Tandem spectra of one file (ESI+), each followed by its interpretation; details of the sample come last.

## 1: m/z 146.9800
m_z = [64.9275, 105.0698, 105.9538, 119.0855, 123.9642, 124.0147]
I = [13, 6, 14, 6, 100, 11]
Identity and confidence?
Likely inorganic or metal-containing ion. (p = 0.80). Eluted at 4.6 min.

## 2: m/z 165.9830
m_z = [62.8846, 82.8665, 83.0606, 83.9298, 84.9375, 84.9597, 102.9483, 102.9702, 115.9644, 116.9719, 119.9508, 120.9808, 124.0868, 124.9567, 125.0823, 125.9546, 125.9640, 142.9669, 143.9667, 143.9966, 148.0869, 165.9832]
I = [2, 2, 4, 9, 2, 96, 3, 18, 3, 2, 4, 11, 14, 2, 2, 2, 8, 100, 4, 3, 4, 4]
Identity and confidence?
Likely inorganic or metal-containing ion. (p = 0.80). Eluted at 4.6 min.

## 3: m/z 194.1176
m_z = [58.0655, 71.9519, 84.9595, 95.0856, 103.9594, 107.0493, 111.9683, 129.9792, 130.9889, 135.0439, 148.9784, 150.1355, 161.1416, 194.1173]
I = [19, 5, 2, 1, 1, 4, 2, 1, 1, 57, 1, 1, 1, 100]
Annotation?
[M]+ of C11H16NO2; best candidate, uncertain: (4-carboxyphenyl)methyl-trimethylazanium, C[N+](C)(C)Cc1ccc(C(=O)O)cc1. (p = 0.58). Eluted at 4.7 min.
Ranked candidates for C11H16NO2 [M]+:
  0.58 (4-carboxyphenyl)methyl-trimethylazanium, C[N+](C)(C)Cc1ccc(C(=O)O)cc1
  0.06 (3-carboxyphenyl)methyl-trimethylazanium, C[N+](C)(C)Cc1cccc(C(=O)O)c1
  0.36 none of these
Peak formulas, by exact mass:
  58.0655: C3H8N+
  107.0493: C7H7O+ loss of C4H9NO
  135.0439: C8H7O2+ loss of C3H9N
  194.1173: C11H16NO2+ (precursor)

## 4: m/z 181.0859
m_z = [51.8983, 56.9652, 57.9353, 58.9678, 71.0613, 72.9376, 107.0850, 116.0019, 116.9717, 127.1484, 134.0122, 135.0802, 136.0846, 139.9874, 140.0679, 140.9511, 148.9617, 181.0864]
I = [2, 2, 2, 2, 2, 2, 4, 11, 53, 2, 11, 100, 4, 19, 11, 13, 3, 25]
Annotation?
Ion formula C10H13O3+; adduct and structure open. A better scan would help confirm this. Eluted at 4.7 min.

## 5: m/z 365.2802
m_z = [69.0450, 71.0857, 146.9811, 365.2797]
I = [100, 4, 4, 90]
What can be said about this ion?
Tentative composition C21H37N2O3+. (p = 0.64). Eluted at 4.7 min.
Ranked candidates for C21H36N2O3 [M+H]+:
  0.12 tetradecyl 4-imidazol-1-yl-4-oxobutanoate, CCCCCCCCCCCCCCOC(=O)CCC(=O)n1ccnc1
  0.88 none of these
Peak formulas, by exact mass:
  69.0450: C3H5N2+
  365.2797: C21H37N2O3+ (precursor)

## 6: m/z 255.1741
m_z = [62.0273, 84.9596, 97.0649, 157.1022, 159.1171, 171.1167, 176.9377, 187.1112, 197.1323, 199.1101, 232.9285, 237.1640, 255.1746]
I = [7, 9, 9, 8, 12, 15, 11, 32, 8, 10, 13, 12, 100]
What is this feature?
Tentative composition C18H23O+. (p = 0.81). Eluted at 4.7 min.
Ranked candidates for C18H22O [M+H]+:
  0.13 CC(C)=C(C=Cc1ccccc1)C(=O)C1CCCC1
  0.11 CC12CCC3c4ccccc4CCC3C1CCC2=O
  0.03 CC1=CCC(C)(C)c2ccc(C3(C)CC3C=O)cc21
  0.73 none of these
Peak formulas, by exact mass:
  97.0649: C6H9O+
  159.1171: C12H15+ loss of C6H8O
  171.1167: C13H15+ loss of C5H8O
  187.1112: C13H15O+ loss of C5H8
  197.1323: C15H17+ loss of C3H6O
  237.1640: C18H21+ loss of H2O
  255.1746: C18H23O+ (precursor)

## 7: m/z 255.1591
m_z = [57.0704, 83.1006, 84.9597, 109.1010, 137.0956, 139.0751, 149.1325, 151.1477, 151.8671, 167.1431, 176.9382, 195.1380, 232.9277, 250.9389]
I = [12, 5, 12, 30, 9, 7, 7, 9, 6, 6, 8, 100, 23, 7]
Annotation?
Ion C14H23O4+, likely [M+H]+ of C14H22O4; structure open. (p = 0.90). Eluted at 4.8 min.
Peak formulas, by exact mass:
  57.0704: C4H9+
  109.1010: C8H13+
  137.0956: C9H13O+
  139.0751: C8H11O2+
  149.1325: C11H17+
  151.1477: C11H19+
  167.1431: C11H19O+ loss of C3H4O3
  195.1380: C12H19O2+ loss of C2H4O2

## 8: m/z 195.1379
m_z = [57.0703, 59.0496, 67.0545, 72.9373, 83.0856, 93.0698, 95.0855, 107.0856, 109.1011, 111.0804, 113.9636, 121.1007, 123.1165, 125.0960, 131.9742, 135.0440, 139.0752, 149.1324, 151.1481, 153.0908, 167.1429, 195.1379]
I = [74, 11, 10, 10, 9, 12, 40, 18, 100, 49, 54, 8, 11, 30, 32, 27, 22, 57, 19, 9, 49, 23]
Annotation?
Ion C12H19O2+, likely [M+H]+ of C12H18O2; structure open. (p = 0.73). Eluted at 4.8 min.
Peak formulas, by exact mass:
  57.0703: C4H9+
  59.0496: C3H7O+
  67.0545: C5H7+
  83.0856: C6H11+
  93.0698: C7H9+
  95.0855: C7H11+
  107.0856: C8H11+ loss of C4H8O2
  109.1011: C8H13+ loss of C4H6O2
  111.0804: C7H11O+ loss of C5H8O
  121.1007: C9H13+ loss of C3H6O2
  123.1165: C9H15+ loss of C3H4O2
  125.0960: C8H13O+ loss of C4H6O
  139.0752: C8H11O2+ loss of C4H8
  149.1324: C11H17+ loss of CH2O2
  151.1481: C11H19+ loss of CO2
  153.0908: C9H13O2+ loss of C3H6
  167.1429: C11H19O+ loss of CO
  195.1379: C12H19O2+ (precursor)

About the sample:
Organism or sample type: Mus musculus
MS platform: Q Exactive
Sample metadata: method: C18 reverse phase, positive mode, Q Exactive; latitude and longitude as deposited: 40.10 N, 107.25 W; social defeat: yes; time: day 64; treatment: vehicle (borate-buffered saline); setting: normal light:dark cycle; material: blood plasma; strain: C57BL/6N
Title: ONR Primary - plasma
Tags: GNPS, sleep, metabolomics
